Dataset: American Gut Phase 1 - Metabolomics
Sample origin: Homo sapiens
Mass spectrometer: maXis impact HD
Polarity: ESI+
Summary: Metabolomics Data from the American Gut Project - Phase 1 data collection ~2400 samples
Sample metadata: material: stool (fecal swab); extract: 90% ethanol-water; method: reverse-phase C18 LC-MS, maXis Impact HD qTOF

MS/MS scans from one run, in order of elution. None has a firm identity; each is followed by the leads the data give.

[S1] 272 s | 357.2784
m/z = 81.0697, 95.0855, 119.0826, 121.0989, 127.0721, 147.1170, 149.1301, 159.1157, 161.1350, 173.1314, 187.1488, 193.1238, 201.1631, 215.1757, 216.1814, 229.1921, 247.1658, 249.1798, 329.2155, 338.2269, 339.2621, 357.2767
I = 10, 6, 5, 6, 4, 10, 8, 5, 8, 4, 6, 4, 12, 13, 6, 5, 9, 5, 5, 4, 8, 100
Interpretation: Ion formula C24H37O2+; adduct and structure open.

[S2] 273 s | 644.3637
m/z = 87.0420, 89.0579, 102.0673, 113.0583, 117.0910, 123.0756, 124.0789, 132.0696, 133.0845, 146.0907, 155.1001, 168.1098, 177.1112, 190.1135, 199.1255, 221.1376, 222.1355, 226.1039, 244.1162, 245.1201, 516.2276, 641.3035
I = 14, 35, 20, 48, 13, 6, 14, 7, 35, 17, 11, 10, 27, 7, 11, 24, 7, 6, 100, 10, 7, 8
assignment = -, -, -, -, C6H13O2+, C3H11N2O3+, -, -, -, -, -, -, -, -, -, C10H21O5+, C10H16N5O+, -, -, -, C21H34N5O10+, -
Interpretation: Ion formula probably C28H50N7O10+. The call may need more than this one scan. (p = 0.54)

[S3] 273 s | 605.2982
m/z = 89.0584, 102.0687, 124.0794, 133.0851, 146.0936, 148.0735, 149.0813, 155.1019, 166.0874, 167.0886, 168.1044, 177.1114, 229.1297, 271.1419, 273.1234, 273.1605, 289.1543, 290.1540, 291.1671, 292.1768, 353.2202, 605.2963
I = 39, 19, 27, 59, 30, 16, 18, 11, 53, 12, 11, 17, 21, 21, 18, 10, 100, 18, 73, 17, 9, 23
assignment = -, -, -, -, -, -, -, -, -, -, -, -, C9H17N4O3+, C16H19N2O2+, C15H17N2O3+, C16H21N2O2+, C16H21N2O3+, C20H20NO+, -, C16H24N2O3+•, C22H29N2O2+, C33H41N4O7+ (precursor)
Interpretation: Ion C33H41N4O7+, likely [M+H]+ of C33H40N4O7; structure open. This scan alone may not settle the call. (p = 0.79)

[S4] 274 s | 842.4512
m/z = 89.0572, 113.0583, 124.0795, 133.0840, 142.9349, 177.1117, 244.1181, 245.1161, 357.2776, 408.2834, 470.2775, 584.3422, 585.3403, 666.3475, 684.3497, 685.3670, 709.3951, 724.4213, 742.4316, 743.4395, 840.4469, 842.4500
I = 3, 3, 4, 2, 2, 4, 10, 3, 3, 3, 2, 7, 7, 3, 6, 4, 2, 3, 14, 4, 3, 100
assignment = -, -, -, -, -, -, C11H18NO5+, C15H17O3+, C24H37O2+, -, -, C30H50NO10+, C34H49O8+, C34H52NO12+, -, -, -, -, -, C38H65NO13+•, -, -
Interpretation: Ion formula probably C42H68NO16+. Another ion of the same compound would help confirm this. (p = 0.67)

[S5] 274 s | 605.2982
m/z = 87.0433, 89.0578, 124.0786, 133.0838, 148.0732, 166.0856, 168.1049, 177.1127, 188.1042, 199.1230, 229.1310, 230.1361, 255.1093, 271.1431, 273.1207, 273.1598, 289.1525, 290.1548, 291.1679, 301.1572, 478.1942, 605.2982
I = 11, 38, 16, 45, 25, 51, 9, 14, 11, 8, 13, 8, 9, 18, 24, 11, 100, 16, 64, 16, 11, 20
assignment = C4H7O2+, -, -, -, -, C9H12NO2+, -, -, -, C13H15N2+, -, -, C10H15N4O4+, C16H19N2O2+, C12H19NO6+•, C16H21N2O2+, C16H21N2O3+, -, -, C22H21O+, C26H28N3O6+, C33H41N4O7+ (precursor)
Interpretation: Ion C33H41N4O7+, likely [M+H]+ of C33H40N4O7; structure open. (p = 0.82)

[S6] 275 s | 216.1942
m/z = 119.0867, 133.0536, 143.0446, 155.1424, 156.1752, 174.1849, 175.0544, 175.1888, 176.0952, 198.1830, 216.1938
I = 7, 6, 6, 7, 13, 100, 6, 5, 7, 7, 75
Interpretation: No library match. Formula: undetermined. Low-mass fragments fit 174.1849 C10H24NO+.

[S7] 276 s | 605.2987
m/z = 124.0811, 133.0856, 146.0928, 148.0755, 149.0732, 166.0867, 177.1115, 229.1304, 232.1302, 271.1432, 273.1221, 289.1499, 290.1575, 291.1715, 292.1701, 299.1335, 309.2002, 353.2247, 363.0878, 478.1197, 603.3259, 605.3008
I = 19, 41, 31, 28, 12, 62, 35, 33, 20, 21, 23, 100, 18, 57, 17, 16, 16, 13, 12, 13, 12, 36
assignment = -, -, C5H12N3O2+, C9H10NO+, -, C9H12NO2+, -, -, -, C16H19N2O2+, C15H17N2O3+, C11H21N4O5+, -, C16H23N2O3+, C20H22NO+, C12H19N4O5+, C13H29N2O6+, C27H29+, C21H15O6+, -, -, C33H41N4O7+ (precursor)
Interpretation: Ion C33H41N4O7+, likely [M+H]+ of C33H40N4O7; structure open. This scan alone may not settle the call. (p = 0.79)

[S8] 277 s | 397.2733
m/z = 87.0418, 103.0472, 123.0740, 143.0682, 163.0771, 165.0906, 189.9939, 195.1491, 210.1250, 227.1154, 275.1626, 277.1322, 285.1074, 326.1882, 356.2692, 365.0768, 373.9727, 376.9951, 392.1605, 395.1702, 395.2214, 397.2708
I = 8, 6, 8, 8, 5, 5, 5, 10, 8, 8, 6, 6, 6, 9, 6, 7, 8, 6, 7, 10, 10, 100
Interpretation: Ion formula probably C24H38NaO3+. This scan alone may not settle the call.
